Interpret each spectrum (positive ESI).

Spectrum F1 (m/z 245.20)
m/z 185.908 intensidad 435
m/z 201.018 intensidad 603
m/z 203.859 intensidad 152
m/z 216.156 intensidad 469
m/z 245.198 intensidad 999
Reads as inorganic or metal-containing ion. This scan alone may not settle the call. Confidence 0.78. Observed at 515 s.

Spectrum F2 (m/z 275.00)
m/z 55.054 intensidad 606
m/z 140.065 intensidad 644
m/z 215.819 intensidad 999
Reads as inorganic or metal-containing ion. This scan alone may not settle the call. Confidence 0.78. Observed at 515 s.

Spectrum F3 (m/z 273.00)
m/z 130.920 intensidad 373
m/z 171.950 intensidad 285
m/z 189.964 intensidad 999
Reads as inorganic or metal-containing ion. Confidence 0.80. Observed at 515 s.

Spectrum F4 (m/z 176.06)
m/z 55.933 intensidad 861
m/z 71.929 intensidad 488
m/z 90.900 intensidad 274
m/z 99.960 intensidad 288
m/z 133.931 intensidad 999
Reads as inorganic or metal-containing ion. This scan alone may not settle the call. Confidence 0.78. Observed at 516 s.

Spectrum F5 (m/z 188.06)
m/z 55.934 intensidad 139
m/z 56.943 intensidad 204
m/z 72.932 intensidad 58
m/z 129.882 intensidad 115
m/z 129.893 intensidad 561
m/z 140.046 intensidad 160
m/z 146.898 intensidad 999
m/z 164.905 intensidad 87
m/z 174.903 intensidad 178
Reads as inorganic or metal-containing ion. Confidence 0.80. Observed at 516 s.

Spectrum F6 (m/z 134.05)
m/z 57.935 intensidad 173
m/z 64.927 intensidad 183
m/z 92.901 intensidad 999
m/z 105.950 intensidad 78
Reads as inorganic or metal-containing ion. Confidence 0.80. Observed at 516 s.

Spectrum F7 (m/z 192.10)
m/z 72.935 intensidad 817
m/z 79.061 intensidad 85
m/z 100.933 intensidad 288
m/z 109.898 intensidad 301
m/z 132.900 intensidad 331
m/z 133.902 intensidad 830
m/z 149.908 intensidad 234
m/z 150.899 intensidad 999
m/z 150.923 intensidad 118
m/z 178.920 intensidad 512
Reads as inorganic or metal-containing ion. Confidence 0.80. Observed at 516 s.

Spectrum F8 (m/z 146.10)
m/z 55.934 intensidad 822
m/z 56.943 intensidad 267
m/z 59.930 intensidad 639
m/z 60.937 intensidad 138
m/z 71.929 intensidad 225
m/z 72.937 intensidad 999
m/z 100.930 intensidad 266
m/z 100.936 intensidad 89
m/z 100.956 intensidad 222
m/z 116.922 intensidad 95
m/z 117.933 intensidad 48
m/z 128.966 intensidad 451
Reads as inorganic or metal-containing ion. Confidence 0.80. Observed at 517 s.

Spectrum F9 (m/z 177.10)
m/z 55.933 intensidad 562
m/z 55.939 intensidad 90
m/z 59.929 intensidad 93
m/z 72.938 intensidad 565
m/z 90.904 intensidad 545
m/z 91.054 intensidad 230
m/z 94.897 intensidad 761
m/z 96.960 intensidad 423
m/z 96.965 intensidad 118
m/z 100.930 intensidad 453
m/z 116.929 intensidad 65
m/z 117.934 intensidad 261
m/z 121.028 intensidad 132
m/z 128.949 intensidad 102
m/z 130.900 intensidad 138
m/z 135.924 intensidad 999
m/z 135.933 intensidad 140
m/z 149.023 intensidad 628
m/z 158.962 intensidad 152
Reads as inorganic or metal-containing ion. This scan alone may not settle the call. Confidence 0.78. Observed at 517 s.

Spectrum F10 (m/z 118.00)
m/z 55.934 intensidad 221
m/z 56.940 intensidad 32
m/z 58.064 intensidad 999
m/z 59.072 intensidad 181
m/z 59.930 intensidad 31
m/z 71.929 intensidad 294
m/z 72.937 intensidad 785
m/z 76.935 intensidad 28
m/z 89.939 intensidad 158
Reads as inorganic or metal-containing ion. Confidence 0.80. Observed at 517 s.

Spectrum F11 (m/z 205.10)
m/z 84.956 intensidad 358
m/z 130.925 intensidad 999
Reads as inorganic or metal-containing ion. This scan alone may not settle the call. Confidence 0.78. Observed at 517 s.

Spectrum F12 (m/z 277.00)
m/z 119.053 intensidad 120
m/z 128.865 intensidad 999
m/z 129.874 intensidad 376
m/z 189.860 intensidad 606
Reads as inorganic or metal-containing ion. This scan alone may not settle the call. Confidence 0.78. Observed at 517 s.

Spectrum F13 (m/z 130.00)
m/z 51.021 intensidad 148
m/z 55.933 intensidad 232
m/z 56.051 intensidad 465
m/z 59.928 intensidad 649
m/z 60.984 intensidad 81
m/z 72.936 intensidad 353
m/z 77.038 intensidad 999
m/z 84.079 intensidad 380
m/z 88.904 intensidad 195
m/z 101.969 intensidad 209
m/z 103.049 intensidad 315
Reads as inorganic or metal-containing ion. This scan alone may not settle the call. Confidence 0.78. Observed at 517 s.

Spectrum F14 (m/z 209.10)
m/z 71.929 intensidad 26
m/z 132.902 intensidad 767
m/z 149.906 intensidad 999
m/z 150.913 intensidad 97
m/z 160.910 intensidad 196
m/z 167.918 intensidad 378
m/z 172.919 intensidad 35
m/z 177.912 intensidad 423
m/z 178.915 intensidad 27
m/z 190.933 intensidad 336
Reads as inorganic or metal-containing ion. Confidence 0.80. Observed at 518 s.

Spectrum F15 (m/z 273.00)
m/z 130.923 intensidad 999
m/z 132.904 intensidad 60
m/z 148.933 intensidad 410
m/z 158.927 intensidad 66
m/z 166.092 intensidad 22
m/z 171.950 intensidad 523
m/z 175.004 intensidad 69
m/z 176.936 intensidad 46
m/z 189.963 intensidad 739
Reads as inorganic or metal-containing ion. Confidence 0.80. Observed at 518 s.

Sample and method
Mass spectrometer: ABI Sciex 5600 TripleTOF
Preparation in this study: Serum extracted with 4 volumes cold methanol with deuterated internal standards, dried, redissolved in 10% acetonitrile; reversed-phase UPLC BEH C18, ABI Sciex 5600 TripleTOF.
Run type: standard
Sample metadata: chromatography: Reversed phase; ACQUITY UPLC BEH C18 (100 x 2.1mm,1.7um); material: Blood (serum)
Dataset: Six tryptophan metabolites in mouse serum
